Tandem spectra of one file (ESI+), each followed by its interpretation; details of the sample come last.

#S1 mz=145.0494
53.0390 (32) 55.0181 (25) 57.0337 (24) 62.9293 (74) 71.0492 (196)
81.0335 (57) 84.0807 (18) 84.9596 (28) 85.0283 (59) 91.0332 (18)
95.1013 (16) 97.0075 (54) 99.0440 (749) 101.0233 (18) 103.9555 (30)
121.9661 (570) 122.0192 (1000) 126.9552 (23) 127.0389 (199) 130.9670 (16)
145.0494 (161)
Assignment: Ion formula C6H9O4+; adduct and structure open. Some main peaks are unassigned, so the spectrum may be mixed. Observed at 9.4 min.

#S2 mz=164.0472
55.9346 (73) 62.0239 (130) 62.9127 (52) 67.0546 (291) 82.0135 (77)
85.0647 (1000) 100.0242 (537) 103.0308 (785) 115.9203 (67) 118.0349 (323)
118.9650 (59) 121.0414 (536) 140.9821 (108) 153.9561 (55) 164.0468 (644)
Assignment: Tentative composition C6H11ClNO2+. Observed at 9.4 min.
Peak assignments: m/z 62.0239 CH4NO2+; m/z 67.0546 C5H7+; m/z 85.0647 C5H9O+; m/z 103.0308 C5H8Cl+; m/z 121.0414 C5H10ClO+; m/z 164.0468 precursor

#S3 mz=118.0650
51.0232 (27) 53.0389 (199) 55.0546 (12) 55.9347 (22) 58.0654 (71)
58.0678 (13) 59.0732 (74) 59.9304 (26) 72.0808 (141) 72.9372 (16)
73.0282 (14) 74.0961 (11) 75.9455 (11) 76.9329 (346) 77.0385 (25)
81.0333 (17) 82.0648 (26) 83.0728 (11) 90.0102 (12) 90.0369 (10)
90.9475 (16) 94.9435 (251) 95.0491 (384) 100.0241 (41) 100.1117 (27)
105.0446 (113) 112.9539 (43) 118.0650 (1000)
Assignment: Ion formula C8H8N+; adduct and structure open. Observed at 9.4 min.

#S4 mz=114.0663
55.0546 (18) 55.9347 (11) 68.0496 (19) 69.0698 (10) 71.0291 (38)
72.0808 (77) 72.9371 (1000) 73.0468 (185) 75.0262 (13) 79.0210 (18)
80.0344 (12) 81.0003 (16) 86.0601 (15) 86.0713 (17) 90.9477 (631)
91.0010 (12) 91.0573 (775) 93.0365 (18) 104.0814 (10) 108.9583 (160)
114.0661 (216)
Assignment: Tentative composition C4H8N3O+. This spectrum alone may not be enough to confirm it. Some main peaks are unassigned, so the spectrum may be mixed. Observed at 9.4 min.

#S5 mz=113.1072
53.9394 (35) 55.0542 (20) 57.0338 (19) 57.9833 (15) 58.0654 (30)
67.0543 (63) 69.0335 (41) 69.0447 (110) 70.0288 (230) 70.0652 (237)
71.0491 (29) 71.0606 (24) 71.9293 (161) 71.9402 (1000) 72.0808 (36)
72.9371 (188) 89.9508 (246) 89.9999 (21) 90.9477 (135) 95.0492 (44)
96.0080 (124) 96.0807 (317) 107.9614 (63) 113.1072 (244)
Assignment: Tentative composition C6H13N2+. Observed at 9.4 min.

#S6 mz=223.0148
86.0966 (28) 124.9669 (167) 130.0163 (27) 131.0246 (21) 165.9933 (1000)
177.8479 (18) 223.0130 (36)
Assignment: Ranked ion formulas (unconfirmed): C6H9Cl2N4O+ 0.08. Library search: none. Observed at 9.5 min.

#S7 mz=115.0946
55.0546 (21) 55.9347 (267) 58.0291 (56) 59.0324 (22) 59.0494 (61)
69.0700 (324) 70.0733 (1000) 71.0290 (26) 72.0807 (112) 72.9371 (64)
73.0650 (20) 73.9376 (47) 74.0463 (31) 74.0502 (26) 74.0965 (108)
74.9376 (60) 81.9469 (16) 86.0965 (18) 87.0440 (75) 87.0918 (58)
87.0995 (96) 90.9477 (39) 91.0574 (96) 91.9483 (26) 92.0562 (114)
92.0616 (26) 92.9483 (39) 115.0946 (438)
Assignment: Ion formula C6H12NO+; adduct and structure open. What was isolated is the M+1 isotope of that ion. Observed at 9.5 min.

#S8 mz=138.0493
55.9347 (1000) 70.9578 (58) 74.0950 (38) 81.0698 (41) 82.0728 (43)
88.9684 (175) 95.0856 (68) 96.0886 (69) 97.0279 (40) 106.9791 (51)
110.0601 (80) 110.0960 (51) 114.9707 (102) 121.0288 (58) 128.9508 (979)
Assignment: No formula scored well. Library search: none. Observed at 9.5 min.

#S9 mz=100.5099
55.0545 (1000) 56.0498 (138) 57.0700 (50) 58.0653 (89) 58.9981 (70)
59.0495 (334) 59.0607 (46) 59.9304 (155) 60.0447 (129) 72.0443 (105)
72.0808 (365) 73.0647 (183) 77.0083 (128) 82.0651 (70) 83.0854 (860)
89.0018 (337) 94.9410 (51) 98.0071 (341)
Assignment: No formula scored well. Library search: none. Observed at 9.5 min.

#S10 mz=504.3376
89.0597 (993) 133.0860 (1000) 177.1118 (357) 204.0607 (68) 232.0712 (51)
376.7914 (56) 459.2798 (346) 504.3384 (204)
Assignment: [M+NH4]+ of C22H46O11; best candidate, uncertain: CCOCCOCCOCCOCCOCCOCCOCCOCCOCCOCCO. Observed at 9.5 min.
Peak assignments: m/z 89.0597 C4H9O2+; m/z 133.0860 C6H13O3+; m/z 177.1118 C8H17O4+; m/z 459.2798 C20H43O11+; m/z 504.3384 precursor
Candidates for C22H46O11 [M+NH4]+, with the chance of each: CCOCCOCCOCCOCCOCCOCCOCCOCCOCCOCCO, p=63%; OCCOCCOCCOCCOCCCCOCCOCCOCCOCCOCCO, p=3%; none of these, p=34%

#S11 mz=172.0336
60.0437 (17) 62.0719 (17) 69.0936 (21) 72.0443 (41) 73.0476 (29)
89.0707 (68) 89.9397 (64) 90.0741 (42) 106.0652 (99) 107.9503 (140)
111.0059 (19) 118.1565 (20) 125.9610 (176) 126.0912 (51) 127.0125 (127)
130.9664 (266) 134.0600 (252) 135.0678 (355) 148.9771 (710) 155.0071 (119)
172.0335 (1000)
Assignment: Tentative composition C8H9ClNO+. What was isolated is the M+2 isotope of that ion. Observed at 9.6 min.

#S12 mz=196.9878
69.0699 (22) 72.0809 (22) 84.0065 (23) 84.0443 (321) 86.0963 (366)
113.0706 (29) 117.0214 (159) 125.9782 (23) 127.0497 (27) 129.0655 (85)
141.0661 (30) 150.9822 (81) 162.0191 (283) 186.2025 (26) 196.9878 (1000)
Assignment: Mass differences fit CH2O2 to 150.9822, HPO3 to 117.0214. No formula scored well. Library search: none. Observed at 9.6 min.

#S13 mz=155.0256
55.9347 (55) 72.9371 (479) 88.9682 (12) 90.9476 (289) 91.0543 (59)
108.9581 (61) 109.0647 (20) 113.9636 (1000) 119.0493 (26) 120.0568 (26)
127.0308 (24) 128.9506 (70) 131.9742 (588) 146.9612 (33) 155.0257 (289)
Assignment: Likely inorganic or metal-containing ion. Observed at 9.6 min.

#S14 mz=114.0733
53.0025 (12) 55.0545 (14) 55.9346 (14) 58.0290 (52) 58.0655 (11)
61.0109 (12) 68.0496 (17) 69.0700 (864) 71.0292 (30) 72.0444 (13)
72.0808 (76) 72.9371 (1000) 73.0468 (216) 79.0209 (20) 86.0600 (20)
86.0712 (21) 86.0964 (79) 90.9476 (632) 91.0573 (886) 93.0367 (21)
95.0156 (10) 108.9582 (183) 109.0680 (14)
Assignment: No formula scored well. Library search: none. Observed at 9.6 min.

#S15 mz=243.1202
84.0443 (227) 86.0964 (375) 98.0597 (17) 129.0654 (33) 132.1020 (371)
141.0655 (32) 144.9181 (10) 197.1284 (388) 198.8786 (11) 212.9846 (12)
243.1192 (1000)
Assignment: Fragments with one fitting formula: 132.1020 C6H14NO2+, 86.0964 C5H12N+, 84.0443 C4H6NO+. No formula scored well. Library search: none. Observed at 9.6 min.

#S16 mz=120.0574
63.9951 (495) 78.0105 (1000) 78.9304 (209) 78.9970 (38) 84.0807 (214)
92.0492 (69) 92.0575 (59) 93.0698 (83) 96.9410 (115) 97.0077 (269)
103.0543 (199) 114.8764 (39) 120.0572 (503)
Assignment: Ion C5H11ClN+, likely [M+H]+ of C5H10ClN; structure open. Observed at 9.6 min.
Peak assignments: m/z 63.9951 CH3ClN+; m/z 78.0105 C2H5ClN+; m/z 84.0807 C5H10N+; m/z 120.0572 precursor
Candidates for C5H10ClN [M+H]+, with the chance of each: 3-methylbutanimidoyl chloride, CC(C)CC(=N)Cl, p=25%; 2-methylbutanimidoyl chloride, CCC(C)C(=N)Cl, p=17%; 1-chloropent-1-en-1-amine, CCCC=C(N)Cl, p=11%; 2,2-dimethylpropanimidoyl chloride, CC(C)(C)C(=N)Cl, p=4%; none of these, p=43%

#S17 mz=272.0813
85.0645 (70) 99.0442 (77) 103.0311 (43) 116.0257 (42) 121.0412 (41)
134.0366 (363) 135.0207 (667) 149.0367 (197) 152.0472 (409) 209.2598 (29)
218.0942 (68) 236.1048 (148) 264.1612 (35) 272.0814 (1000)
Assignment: Mass differences fit HCl to 236.1048. Fragments with one fitting formula: 99.0442 C5H7O2+, 85.0645 C5H9O+. No formula scored well. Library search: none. Observed at 9.6 min.

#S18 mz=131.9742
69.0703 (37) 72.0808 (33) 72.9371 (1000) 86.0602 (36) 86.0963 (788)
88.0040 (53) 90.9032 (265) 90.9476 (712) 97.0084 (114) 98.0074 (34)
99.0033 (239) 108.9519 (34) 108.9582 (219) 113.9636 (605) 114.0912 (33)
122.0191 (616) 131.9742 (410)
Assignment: Reads as iron adduct ion (FeC2H6NO2+). Observed at 9.6 min.

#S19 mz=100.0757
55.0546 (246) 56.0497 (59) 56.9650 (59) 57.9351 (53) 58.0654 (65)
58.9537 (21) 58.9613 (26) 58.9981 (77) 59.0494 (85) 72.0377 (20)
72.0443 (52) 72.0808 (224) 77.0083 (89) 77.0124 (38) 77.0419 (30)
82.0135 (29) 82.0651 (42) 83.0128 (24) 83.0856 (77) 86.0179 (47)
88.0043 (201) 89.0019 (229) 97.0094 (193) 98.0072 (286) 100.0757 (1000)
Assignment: Ion formula C5H10NO+; adduct and structure open. Observed at 9.6 min.

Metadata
Sample origin: Homo sapiens
Material: serum
Method: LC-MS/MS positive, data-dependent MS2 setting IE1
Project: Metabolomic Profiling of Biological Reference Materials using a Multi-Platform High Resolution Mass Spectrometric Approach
